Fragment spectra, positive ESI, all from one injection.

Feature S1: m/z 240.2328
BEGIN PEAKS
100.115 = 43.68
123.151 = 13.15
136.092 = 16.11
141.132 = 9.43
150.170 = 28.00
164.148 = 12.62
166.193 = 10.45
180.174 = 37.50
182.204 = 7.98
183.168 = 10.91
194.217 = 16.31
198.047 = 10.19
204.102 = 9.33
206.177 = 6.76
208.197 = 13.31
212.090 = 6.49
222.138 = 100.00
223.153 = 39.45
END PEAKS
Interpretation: Best ion formula, uncertain: C15H30NO+. Some main peaks are unassigned, so the spectrum may be mixed. Observed at 13.1 min.

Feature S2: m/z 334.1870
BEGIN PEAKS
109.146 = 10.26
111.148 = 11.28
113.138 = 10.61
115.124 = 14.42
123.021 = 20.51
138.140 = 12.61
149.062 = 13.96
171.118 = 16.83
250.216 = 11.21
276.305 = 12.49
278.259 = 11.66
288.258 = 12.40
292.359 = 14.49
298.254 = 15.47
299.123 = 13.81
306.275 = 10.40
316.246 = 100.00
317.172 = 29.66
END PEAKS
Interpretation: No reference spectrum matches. No confident formula. Observed at 13.1 min.

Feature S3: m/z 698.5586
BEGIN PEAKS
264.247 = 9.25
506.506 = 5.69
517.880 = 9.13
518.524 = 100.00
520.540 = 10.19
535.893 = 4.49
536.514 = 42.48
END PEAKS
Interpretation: Likely inorganic or metal-containing ion. Observed at 14.0 min.

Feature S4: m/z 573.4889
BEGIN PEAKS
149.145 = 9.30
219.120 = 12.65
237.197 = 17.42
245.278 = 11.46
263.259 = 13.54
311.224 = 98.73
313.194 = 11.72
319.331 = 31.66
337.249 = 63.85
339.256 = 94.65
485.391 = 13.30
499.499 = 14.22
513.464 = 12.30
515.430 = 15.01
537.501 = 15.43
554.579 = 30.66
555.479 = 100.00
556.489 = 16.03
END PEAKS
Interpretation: The ion is C37H65O4+. Observed at 14.0 min.

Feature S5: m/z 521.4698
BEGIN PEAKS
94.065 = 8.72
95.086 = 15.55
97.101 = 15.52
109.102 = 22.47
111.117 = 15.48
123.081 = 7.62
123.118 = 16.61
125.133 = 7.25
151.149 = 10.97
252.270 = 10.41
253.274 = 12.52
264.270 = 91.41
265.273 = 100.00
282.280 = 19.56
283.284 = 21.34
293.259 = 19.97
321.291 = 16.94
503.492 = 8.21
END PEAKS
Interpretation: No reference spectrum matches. No confident formula. Low-mass fragments fit 151.149 C11H19+, 125.133 C9H17+, 123.118 C9H15+, 123.081 C8H11O+, 111.117 C8H15+, 109.102 C8H13+, 97.101 C7H13+, 95.086 C7H11+, 94.065 C6H8N+. Observed at 14.2 min.

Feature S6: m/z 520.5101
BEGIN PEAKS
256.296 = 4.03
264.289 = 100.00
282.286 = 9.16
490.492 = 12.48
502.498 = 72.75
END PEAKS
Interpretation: Best ion formula, uncertain: C34H66NO2+. A better scan would help confirm this. Some main peaks are unassigned, so the spectrum may be mixed. Observed at 14.3 min.

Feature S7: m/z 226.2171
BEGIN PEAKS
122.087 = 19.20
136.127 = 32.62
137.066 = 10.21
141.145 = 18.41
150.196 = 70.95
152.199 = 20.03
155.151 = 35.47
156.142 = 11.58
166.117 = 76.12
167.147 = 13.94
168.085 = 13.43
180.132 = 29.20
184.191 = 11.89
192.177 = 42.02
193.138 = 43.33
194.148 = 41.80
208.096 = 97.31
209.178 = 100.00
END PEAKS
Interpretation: Best ion formula, uncertain: C14H28NO+. Some main peaks are unassigned, so the spectrum may be mixed. Observed at 14.7 min.

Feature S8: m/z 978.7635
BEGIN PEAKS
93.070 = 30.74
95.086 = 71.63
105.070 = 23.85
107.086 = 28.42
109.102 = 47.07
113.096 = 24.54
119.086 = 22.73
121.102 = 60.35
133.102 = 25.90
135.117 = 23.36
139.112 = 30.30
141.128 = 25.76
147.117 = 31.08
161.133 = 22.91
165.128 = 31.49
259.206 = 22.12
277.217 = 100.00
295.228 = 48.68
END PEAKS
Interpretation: Likely formula C57H100O11 ([M+NH4]+, ion C57H104NO11+). Observed at 15.5 min.
Annotated peaks: 295.228 C18H31O3+ | 277.217 C18H29O2+ | 259.206 C18H27O+ | 165.128 C11H17O+ | 161.133 C12H17+ | 147.117 C11H15+ | 141.128 C9H17O+ | 139.112 C9H15O+ | 135.117 C10H15+ | 133.102 C10H13+ | 121.102 C9H13+ | 119.086 C9H11+ | 113.096 C7H13O+ | 109.102 C8H13+ | 107.086 C8H11+ | 105.070 C8H9+ | 95.086 C7H11+ | 93.070 C7H9+

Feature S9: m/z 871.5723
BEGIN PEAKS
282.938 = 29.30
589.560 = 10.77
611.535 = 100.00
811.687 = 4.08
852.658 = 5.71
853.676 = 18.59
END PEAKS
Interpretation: Best ion formula, uncertain: C47H84O12P+. Observed at 16.6 min.

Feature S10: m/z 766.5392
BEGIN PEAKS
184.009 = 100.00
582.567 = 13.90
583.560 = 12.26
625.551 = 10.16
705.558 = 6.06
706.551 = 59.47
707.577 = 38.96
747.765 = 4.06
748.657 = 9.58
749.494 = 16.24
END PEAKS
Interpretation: Best ion formula, uncertain: C43H77NO8P+. Observed at 16.6 min.

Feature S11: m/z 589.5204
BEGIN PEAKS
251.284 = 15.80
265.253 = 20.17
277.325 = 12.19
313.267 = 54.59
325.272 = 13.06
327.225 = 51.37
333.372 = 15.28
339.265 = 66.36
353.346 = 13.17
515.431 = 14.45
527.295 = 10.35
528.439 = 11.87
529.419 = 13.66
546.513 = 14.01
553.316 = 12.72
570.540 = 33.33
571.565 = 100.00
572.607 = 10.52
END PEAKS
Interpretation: Best ion formula, uncertain: C38H69O4+. Some main peaks are unassigned, so the spectrum may be mixed. Observed at 16.7 min.

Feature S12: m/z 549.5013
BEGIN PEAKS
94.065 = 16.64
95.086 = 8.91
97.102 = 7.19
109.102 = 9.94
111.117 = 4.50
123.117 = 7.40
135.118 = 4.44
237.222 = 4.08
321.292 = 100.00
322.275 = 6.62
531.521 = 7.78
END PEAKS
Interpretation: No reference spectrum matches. Formula candidates: C34H65N2O3+, score 0.53. The first would be C34H64N2O3 as [M+H]+. Under C34H65N2O3+: assigned ions: 322.275 C20H36NO2+, 321.292 C20H37N2O+, 237.222 C16H29O+, 135.118 C10H15+, 123.117 C9H15+, 111.117 C8H15+, 109.102 C8H13+, 97.102 C7H13+, 95.086 C7H11+, 94.065 C6H8N+. Observed at 17.2 min.

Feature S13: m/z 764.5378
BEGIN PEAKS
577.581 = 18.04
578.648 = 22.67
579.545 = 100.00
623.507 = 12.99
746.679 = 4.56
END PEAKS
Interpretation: Best ion formula, uncertain: C40H77NO10P+. What was isolated is the M+2 isotope of that ion. Observed at 17.3 min.

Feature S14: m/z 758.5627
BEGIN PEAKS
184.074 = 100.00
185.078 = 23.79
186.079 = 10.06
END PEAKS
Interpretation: Tentatively the lipid PC 34:3 (C42H78NO8P, [M+H]+). What was isolated is the M+2 isotope of that ion. Observed at 17.5 min.

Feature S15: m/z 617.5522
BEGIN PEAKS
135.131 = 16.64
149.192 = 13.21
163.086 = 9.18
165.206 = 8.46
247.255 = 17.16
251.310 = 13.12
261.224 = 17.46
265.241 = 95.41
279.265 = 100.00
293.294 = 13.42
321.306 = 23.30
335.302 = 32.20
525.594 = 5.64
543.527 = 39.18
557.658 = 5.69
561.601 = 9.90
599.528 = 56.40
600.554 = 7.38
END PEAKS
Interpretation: Best ion formula, uncertain: C40H73O4+. Some main peaks are unassigned, so the spectrum may be mixed. Observed at 18.0 min.

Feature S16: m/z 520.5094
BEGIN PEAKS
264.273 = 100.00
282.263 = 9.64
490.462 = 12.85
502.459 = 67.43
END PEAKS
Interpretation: Best ion formula, uncertain: C34H66NO2+. Some main peaks are unassigned, so the spectrum may be mixed. Observed at 19.4 min.

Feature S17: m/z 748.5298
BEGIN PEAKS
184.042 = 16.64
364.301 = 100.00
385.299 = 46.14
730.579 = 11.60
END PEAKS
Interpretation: Tentatively the lipid PE 38:5 (C43H76NO8P, [M+H-H2O]+). Observed at 20.0 min.
Annotated peaks: 385.299 C25H39NO2+• | 364.301 C26H38N+

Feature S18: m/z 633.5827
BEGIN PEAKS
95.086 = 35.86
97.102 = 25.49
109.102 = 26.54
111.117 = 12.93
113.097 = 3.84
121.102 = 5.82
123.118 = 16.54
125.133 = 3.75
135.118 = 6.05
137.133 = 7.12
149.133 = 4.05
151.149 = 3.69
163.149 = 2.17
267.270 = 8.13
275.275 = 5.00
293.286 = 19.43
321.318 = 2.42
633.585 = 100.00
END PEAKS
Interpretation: Best ion formula, uncertain: C41H77O4+. Observed at 20.5 min.
Annotated peaks: 633.585 precursor | 321.318 C22H41O+ | 293.286 C20H37O+ | 275.275 C20H35+ | 267.270 C18H35O+ | 163.149 C12H19+ | 151.149 C11H19+ | 149.133 C11H17+ | 137.133 C10H17+ | 135.118 C10H15+ | 125.133 C9H17+ | 123.118 C9H15+ | 121.102 C9H13+ | 113.097 C7H13O+ | 111.117 C8H15+ | 109.102 C8H13+ | 97.102 C7H13+ | 95.086 C7H11+

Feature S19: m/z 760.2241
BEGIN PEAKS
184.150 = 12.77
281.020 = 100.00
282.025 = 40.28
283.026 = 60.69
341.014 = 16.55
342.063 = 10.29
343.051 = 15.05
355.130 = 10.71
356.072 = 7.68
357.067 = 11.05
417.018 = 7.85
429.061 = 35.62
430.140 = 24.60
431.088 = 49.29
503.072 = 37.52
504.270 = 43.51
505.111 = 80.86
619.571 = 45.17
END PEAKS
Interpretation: Likely siloxane background ion. A better scan would help confirm this. Observed at 23.0 min.

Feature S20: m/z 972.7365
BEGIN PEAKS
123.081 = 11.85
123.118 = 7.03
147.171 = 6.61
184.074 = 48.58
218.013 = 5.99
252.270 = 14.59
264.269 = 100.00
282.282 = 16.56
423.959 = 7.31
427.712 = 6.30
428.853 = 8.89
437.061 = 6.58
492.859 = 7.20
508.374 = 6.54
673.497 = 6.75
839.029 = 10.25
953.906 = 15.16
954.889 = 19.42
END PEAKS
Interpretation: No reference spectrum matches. No confident formula. Low-mass fragments fit 123.118 C9H15+, 123.081 C8H11O+. Observed at 23.3 min.

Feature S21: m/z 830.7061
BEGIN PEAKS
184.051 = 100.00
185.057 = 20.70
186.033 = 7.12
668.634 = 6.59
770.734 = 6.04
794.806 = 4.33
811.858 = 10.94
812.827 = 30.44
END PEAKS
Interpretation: Best ion formula, uncertain: C48H97NO7P+. A better scan would help confirm this. Observed at 24.2 min.
Annotated peaks: 668.634 C45H82NO2+ | 186.033 C7H9NO3P+ | 185.057 C5H14O5P+

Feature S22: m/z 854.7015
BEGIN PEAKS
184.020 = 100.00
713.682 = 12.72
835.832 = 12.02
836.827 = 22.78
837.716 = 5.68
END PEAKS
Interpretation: Best ion formula, uncertain: C50H97NO7P+. Some main peaks are unassigned, so the spectrum may be mixed. Observed at 24.3 min.

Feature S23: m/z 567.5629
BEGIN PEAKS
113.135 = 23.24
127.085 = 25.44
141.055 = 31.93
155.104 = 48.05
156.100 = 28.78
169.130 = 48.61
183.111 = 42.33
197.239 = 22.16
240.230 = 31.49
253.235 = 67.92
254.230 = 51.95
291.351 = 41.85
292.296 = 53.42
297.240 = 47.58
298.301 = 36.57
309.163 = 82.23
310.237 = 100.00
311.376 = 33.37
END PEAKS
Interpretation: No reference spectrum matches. No confident formula. Low-mass fragments fit 141.055 C7H9O3+. Observed at 25.3 min.

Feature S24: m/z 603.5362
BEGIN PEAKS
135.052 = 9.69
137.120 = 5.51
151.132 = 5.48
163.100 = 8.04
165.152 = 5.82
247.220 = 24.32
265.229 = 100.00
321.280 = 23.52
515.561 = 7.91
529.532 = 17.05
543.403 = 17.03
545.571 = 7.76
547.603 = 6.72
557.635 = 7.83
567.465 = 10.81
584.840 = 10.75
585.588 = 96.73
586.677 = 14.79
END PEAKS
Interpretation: The ion is C39H71O4+. A better scan would help confirm this. Some main peaks are unassigned, so the spectrum may be mixed. Observed at 26.3 min.

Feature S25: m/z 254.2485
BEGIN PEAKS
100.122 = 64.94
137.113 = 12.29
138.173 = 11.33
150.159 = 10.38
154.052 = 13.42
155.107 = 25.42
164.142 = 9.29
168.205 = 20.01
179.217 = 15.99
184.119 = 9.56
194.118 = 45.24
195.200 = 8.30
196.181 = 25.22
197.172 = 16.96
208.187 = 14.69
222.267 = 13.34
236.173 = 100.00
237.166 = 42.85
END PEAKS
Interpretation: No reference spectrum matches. No confident formula. Losses from the precursor: C2H5NO2 to 179.217. Observed at 28.4 min.

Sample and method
Source: Homo sapiens
Acquired on: LTQ Orbitrap Velos
Study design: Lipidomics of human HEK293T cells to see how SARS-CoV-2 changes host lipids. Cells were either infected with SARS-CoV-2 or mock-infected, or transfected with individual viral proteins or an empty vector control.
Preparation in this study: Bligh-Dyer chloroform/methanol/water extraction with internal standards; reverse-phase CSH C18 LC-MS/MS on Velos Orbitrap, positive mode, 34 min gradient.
Sample: material: cells; time: 24 h; treatment: mock infection; strain: HEK293T-ACE2
Study: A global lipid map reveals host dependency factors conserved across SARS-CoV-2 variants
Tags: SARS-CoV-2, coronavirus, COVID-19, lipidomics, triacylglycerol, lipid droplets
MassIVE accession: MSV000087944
